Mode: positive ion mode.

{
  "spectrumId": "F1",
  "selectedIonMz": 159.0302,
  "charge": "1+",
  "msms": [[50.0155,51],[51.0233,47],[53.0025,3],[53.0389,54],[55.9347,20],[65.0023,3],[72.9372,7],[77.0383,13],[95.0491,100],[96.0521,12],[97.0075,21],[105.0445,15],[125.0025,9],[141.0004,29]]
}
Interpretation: Composition C6H8NO2S+; not identified further. Likely class: Benzene and substituted derivatives. What was isolated is the M+1 isotope of that ion. Estimated probability 0.98. tR 4.6 min.

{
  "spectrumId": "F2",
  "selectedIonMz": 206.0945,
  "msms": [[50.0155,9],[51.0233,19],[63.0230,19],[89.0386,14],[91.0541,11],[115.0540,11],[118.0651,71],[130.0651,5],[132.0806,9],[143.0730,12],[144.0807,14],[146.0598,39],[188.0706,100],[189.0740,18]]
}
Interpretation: By mass alone: 144.0807 C10H10N+, 132.0806 C9H10N+, 130.0651 C9H8N+, 118.0651 C8H8N+, 115.0540 C9H7+, 91.0541 C7H7+, 89.0386 C7H5+, 63.0230 C5H3+, 51.0233 C4H3+. No confident formula. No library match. tR 4.5 min.

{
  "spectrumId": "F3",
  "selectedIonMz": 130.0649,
  "msms": [[50.0155,27,"C4H2+•"],[51.0233,15,"C4H3+ (loss of C5H5N)"],[53.0025,4],[53.0390,18,"C4H5+ (loss of C5H3N)"],[55.9346,8],[56.9649,8],[71.9293,3],[77.0387,7,"C6H5+ (loss of C3H3N)"],[95.0490,34],[97.0074,16],[103.0540,17,"C8H7+ (loss of HCN)"],[105.0445,7],[125.9611,3],[130.0651,100,"precursor"]]
}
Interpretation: Composition C9H8N+; not identified further. Estimated probability 0.99. tR 4.5 min.

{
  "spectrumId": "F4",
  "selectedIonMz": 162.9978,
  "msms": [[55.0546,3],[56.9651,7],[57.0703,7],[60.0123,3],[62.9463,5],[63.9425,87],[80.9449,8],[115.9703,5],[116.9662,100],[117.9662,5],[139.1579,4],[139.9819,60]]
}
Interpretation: Likely inorganic or metal-containing ion. Estimated probability 0.80. tR 4.6 min.

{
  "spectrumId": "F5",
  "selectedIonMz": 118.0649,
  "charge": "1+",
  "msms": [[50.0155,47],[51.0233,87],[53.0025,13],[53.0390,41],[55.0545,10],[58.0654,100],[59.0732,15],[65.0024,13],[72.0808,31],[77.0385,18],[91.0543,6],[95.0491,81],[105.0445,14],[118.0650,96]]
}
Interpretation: Composition C8H8N+; not identified further. tR 4.6 min.

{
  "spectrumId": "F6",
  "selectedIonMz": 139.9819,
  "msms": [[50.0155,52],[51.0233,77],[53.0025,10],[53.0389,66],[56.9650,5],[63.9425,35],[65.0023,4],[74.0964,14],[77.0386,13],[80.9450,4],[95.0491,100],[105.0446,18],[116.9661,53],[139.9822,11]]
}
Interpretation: No confident formula. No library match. tR 4.4 min.

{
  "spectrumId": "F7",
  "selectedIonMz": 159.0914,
  "msms": [[50.0155,64,"C4H2+•"],[51.0233,57,"C4H3+"],[53.0389,61,"C4H5+"],[55.9347,26],[95.0491,100],[97.0074,30],[105.0446,15,"C6H5N2+ (loss of C4H6)"],[115.0541,17,"C9H7+ (loss of CH4N2)"],[117.0573,39,"C8H7N+•"],[125.0024,19],[130.0649,35,"C9H8N+ (loss of CH3N)"],[132.0807,36,"C9H10N+ (loss of HCN)"],[141.0001,27],[159.0915,46,"precursor"]]
}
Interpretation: Composition C10H11N2+; not identified further. Another ion of the same compound would help confirm this. Estimated probability 0.96. tR 4.5 min.

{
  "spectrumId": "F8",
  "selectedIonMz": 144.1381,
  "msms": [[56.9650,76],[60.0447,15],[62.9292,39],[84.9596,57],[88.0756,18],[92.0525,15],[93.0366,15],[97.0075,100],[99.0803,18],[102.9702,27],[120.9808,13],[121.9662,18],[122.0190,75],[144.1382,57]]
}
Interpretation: Composition C8H18NO+; not identified further. This scan alone may not settle the call. Some main peaks are unassigned, so the spectrum may be mixed. tR 4.5 min.

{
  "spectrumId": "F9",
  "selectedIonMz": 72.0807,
  "msms": [[51.6898,3],[53.0026,6],[53.8976,3],[55.0545,100,"C4H7+ (loss of NH3)"],[56.0497,4,"C3H6N+ (loss of CH4)"],[57.0576,7],[60.9579,22],[69.3866,4],[72.0807,61,"precursor"]]
}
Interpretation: Composition C4H10N+; not identified further. Estimated probability 1.00. tR 4.6 min.

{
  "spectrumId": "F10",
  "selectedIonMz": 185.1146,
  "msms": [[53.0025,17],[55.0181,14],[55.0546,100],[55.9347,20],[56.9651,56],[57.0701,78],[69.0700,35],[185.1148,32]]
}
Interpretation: By mass alone: 57.0701 C4H9+. No confident formula. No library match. tR 4.6 min.

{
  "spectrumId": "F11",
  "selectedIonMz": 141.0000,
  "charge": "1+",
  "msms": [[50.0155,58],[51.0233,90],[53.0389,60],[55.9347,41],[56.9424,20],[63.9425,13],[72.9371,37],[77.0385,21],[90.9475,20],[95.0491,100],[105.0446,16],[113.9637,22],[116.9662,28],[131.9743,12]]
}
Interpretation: Composition C6H5O2S+; not identified further. Possibly formed in the source. Some main peaks are unassigned, so the spectrum may be mixed. tR 4.4 min.

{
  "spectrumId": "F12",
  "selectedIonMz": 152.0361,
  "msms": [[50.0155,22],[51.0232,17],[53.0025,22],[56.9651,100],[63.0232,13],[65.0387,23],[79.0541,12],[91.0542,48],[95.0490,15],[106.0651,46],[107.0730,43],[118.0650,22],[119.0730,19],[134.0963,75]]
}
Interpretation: By mass alone: 65.0387 C5H5+, 63.0232 C5H3+, 51.0232 C4H3+. No confident formula. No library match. tR 4.4 min.

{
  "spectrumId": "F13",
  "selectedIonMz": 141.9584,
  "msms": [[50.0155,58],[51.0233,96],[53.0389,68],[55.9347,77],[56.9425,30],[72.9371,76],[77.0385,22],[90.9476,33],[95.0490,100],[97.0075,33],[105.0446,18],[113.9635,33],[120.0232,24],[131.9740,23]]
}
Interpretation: Likely iron adduct ion: FeC3H4NO2+. Estimated probability 0.97. tR 4.4 min.

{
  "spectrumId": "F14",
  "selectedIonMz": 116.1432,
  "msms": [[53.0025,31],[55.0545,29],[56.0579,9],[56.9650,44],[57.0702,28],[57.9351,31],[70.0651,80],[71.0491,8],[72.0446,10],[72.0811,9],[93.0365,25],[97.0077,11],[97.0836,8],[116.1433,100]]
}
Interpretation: Ion formula probably C7H18N+. This spectrum alone may not be enough to confirm it. tR 4.6 min.

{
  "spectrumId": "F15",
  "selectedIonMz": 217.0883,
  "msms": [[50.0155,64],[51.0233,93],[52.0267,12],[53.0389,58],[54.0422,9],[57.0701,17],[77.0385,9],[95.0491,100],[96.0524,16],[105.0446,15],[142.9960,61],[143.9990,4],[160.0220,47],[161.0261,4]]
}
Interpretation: By mass alone: 95.0491 C6H7O+, 57.0701 C4H9+, 53.0389 C4H5+, 51.0233 C4H3+. Tentative formulas, best first: C10H17O3S+ 0.19. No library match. tR 4.6 min.

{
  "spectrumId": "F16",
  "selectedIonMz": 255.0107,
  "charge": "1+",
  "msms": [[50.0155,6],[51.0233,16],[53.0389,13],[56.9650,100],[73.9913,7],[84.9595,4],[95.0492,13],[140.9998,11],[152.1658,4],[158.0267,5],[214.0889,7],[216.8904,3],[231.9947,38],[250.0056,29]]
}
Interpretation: By mass alone: 53.0389 C4H5+, 51.0233 C4H3+. No confident formula. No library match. tR 4.5 min.

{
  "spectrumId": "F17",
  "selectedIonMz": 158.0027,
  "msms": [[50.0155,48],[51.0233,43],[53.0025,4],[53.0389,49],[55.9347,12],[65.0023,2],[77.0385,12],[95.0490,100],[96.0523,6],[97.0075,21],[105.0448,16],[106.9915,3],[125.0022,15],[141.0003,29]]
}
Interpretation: By mass alone: 51.0233 C4H3+. No confident formula. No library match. tR 4.6 min.

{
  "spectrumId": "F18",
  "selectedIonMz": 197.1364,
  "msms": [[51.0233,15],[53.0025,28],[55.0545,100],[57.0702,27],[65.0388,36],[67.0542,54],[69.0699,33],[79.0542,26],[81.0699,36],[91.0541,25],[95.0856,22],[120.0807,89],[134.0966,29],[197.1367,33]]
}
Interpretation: Ion formula probably C11H18NO2+. What was isolated is the M+1 isotope of that ion. Estimated probability 0.74. tR 4.4 min.

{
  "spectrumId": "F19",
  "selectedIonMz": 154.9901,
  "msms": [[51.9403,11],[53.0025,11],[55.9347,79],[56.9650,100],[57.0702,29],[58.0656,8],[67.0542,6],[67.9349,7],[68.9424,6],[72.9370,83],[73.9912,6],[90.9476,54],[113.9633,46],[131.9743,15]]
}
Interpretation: Likely inorganic or metal-containing ion. Estimated probability 0.80. tR 4.4 min.

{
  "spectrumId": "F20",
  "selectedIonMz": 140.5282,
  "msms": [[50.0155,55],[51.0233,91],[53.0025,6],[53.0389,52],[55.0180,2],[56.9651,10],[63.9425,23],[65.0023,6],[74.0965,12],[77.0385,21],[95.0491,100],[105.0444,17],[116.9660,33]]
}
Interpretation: No confident formula. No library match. tR 4.4 min.

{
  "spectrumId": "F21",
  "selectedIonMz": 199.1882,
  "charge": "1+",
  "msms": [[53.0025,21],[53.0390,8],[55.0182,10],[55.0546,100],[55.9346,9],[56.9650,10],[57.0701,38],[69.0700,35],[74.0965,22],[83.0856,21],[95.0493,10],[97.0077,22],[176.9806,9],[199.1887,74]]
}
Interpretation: By mass alone: 74.0965 C4H12N+. No confident formula. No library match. tR 4.5 min.

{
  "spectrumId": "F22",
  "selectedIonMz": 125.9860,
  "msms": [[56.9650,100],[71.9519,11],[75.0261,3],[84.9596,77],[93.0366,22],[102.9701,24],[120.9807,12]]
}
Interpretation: Likely inorganic or metal-containing ion. Estimated probability 0.80. tR 4.5 min.

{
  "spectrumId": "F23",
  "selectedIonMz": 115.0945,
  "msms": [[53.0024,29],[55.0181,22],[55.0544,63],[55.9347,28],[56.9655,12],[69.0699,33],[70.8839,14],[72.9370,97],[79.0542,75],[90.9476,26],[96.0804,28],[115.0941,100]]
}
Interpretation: Composition C6H12NO+; not identified further. What was isolated is the M+1 isotope of that ion. Estimated probability 0.98. tR 4.6 min.

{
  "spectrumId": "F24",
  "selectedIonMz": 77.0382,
  "msms": [[50.0155,49,"C4H2+•"],[51.0233,100,"C4H3+ (loss of C2H2)"],[53.0025,8],[53.0389,12],[55.9347,10],[72.9371,8],[77.0386,14,"precursor"]]
}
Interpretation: [M+H-H2O]+ of C6H6O; best candidate, uncertain: Phenol, Oc1ccccc1. Estimated probability 0.68. tR 4.5 min.
Possible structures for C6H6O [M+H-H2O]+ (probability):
  Phenol, Oc1ccccc1: 68%
  something else: 32%

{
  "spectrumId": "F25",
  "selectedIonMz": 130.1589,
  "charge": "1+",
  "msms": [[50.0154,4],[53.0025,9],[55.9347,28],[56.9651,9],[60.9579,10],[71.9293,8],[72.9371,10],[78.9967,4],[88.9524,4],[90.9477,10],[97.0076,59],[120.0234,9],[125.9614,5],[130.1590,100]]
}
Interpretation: Ion formula probably C8H20N+. This spectrum alone may not be enough to confirm it. tR 4.5 min.

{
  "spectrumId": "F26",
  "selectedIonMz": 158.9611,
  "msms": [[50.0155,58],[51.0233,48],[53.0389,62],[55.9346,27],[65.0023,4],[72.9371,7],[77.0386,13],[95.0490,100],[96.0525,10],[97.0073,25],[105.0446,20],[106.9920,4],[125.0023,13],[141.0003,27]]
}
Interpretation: Likely iron adduct ion: FeC3H5NO3+. This scan alone may not settle the call. Estimated probability 0.95. tR 4.6 min.

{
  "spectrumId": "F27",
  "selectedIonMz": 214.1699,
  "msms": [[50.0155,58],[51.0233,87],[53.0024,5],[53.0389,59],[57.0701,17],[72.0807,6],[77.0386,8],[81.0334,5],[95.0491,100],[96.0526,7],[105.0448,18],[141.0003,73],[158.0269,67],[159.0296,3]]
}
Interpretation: No confident formula. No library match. tR 4.4 min.

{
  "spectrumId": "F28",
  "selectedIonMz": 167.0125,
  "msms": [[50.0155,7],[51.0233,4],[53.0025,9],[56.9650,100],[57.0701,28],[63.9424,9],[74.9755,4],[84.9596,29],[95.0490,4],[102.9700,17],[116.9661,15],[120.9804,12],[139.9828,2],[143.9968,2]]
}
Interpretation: Likely inorganic or metal-containing ion. Estimated probability 0.80. tR 4.4 min.

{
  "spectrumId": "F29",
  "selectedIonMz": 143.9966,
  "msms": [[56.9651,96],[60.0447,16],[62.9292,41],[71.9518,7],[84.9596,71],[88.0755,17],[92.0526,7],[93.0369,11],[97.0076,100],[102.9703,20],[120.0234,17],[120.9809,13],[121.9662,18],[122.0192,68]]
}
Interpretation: No confident formula. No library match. tR 4.5 min.

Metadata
Organism or sample type: Homo sapiens
Acquired on: Q Exactive
Clinical group: first episode psychosis
Material: plasma
Dataset: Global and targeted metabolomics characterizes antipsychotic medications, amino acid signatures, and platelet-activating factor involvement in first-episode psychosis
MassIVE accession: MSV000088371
